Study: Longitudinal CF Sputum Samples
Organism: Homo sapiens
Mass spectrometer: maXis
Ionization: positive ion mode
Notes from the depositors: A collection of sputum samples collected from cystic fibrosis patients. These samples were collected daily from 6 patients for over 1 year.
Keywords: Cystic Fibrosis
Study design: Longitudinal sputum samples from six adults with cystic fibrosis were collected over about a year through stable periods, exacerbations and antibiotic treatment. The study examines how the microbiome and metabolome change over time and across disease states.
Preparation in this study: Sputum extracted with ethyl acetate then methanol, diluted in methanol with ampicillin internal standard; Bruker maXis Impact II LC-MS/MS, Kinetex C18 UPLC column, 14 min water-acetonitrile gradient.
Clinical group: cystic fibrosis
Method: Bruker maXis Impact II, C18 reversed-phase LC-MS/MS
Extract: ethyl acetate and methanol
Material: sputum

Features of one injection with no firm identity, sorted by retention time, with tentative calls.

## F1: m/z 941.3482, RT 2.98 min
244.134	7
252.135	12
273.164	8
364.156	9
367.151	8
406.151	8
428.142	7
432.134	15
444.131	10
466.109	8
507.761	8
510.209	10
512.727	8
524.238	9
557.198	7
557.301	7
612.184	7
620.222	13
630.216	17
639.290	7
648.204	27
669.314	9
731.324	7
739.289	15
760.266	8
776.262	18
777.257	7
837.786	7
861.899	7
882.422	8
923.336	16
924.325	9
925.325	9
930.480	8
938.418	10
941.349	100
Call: Losses from the precursor: H2O to 923.336.

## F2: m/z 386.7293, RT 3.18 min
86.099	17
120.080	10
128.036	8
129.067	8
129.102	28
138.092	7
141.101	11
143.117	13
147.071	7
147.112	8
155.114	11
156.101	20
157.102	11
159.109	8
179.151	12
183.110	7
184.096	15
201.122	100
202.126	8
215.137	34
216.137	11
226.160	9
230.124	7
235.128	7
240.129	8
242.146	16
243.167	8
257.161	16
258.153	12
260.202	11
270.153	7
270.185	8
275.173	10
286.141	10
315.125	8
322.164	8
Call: Low-mass fragments fit 138.092 C8H12NO+, 129.102 C6H13N2O+, 120.080 C8H10N+.

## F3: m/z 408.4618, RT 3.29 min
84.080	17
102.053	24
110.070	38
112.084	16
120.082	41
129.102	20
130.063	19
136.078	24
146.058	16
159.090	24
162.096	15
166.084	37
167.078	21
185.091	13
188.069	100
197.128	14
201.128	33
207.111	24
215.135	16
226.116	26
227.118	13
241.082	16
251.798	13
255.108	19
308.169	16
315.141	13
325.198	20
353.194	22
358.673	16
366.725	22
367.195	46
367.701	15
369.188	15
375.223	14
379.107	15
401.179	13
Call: Low-mass fragments fit 129.102 C6H13N2O+, 110.070 C5H8N3+, 84.080 C5H10N+.

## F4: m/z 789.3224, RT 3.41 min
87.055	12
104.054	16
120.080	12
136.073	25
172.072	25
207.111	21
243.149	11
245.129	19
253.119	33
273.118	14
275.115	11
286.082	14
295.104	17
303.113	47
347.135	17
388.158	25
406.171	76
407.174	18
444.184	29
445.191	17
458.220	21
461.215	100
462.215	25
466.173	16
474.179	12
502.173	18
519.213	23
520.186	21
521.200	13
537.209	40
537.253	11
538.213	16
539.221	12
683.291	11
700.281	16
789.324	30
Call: Low-mass fragments fit 120.080 C8H10N+, 87.055 C3H7N2O+.

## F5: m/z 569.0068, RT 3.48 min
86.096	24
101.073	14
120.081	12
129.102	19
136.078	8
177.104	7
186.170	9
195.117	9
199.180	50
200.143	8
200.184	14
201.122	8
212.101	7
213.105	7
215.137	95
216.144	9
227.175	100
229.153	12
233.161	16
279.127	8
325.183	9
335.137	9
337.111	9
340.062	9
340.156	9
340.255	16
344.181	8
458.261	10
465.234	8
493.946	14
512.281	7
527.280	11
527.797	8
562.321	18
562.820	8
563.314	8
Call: Low-mass fragments fit 120.081 C8H10N+, 86.096 C5H12N+.

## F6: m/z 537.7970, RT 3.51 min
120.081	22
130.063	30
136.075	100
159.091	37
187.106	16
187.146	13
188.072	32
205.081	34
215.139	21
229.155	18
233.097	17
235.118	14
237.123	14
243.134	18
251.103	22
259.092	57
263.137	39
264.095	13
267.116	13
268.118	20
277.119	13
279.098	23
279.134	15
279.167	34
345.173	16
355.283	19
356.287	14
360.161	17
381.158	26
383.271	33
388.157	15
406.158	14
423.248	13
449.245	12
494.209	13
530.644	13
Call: Low-mass fragments fit 159.091 C10H11N2+, 120.081 C8H10N+.

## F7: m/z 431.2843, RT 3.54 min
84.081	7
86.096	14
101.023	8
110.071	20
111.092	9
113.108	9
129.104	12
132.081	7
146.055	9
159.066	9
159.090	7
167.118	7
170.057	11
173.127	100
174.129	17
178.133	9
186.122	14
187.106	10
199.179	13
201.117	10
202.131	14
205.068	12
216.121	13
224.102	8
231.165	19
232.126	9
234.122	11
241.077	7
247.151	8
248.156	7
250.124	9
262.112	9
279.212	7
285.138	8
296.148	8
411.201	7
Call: Low-mass fragments fit 167.118 C9H15N2O+, 159.090 C10H11N2+, 132.081 C9H10N+, 111.092 C6H11N2+, 101.023 C4H5O3+, 86.096 C5H12N+, 84.081 C5H10N+.

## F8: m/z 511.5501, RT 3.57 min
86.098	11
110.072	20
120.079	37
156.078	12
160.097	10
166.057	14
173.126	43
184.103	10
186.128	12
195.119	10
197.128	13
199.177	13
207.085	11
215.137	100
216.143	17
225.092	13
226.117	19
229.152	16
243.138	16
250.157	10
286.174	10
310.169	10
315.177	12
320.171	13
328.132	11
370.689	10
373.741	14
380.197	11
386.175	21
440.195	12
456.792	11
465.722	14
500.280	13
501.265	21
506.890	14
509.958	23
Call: Low-mass fragments fit 160.097 C7H14NO3+.

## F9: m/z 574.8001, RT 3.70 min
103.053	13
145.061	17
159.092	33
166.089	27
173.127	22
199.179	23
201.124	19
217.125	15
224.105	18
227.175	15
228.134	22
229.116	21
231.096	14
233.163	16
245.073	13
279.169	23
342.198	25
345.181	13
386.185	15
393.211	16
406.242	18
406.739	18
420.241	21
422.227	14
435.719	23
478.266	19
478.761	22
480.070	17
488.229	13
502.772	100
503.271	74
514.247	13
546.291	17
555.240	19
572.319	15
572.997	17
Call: Low-mass fragments fit 103.053 C8H7+.

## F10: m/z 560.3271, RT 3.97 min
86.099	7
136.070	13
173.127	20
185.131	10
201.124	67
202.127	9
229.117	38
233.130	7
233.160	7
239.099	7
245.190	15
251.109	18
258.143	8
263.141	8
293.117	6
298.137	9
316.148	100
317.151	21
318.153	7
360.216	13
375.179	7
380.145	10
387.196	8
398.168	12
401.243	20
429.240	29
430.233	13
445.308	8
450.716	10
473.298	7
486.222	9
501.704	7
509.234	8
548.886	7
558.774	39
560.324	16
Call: Ion formula probably C25H46N5O9+. Estimated probability 0.55.
Assigned peaks: 560.324 = C25H46N5O9+ (precursor) | 430.233 = C23H32N3O5+ (C2H14N2O4 lost) | 401.243 = C23H33N2O4+ (C2H13N3O5 lost) | 398.168 = C18H26N2O8+• | 316.148 = C13H22N3O6+ | 293.117 = C19H17O3+ | 258.143 = C11H20N3O4+ | 245.190 = C17H25O+ | 233.160 = C9H21N4O3+ | 233.130 = C18H17+ | 229.117 = C10H17N2O4+ | 201.124 = C9H17N2O3+ | 185.131 = C14H17+ | 173.127 = C8H17N2O2+ | 136.070 = C3H10N3O3+

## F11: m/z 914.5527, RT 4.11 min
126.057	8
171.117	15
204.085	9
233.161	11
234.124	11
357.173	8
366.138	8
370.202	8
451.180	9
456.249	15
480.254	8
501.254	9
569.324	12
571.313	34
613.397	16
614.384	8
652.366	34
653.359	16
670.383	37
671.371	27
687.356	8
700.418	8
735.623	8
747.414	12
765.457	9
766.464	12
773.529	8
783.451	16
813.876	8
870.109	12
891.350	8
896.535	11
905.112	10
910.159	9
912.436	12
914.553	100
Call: Losses from the precursor: C2H8NO4P to 773.529. Low-mass fragments fit 171.117 C13H15+.

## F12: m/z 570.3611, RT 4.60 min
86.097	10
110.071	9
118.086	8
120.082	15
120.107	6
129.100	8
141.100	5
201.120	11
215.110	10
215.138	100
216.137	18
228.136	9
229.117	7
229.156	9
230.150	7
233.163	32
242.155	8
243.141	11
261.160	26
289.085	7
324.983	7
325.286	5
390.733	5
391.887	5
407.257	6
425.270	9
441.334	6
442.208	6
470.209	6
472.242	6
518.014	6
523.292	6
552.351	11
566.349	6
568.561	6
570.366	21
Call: Losses from the precursor: H2O to 552.351. Low-mass fragments fit 118.086 C5H12NO2+.

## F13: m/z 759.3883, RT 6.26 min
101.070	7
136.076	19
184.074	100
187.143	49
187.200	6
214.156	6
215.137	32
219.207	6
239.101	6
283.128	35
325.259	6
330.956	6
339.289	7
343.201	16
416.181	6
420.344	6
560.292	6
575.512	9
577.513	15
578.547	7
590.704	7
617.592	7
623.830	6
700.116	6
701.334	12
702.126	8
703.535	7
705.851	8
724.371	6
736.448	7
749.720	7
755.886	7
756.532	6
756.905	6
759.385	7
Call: Low-mass fragments fit 136.076 C8H10NO+, 101.070 C4H9N2O+.

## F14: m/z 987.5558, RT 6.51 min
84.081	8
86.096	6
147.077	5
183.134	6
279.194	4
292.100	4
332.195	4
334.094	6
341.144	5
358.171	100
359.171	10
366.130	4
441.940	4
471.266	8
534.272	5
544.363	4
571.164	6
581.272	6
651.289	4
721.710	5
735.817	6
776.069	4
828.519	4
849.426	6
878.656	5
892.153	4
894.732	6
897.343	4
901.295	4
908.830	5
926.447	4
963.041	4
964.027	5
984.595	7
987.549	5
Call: Low-mass fragments fit 86.096 C5H12N+, 84.081 C5H10N+.

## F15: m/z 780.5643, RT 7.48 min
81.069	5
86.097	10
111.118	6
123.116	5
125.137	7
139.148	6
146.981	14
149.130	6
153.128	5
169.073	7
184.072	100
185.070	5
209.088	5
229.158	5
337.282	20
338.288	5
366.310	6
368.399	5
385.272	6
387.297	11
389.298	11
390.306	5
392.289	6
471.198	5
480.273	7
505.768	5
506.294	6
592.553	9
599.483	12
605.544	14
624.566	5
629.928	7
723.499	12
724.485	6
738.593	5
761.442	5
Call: Low-mass fragments fit 139.148 C10H19+, 123.116 C9H15+, 86.097 C5H12N+.
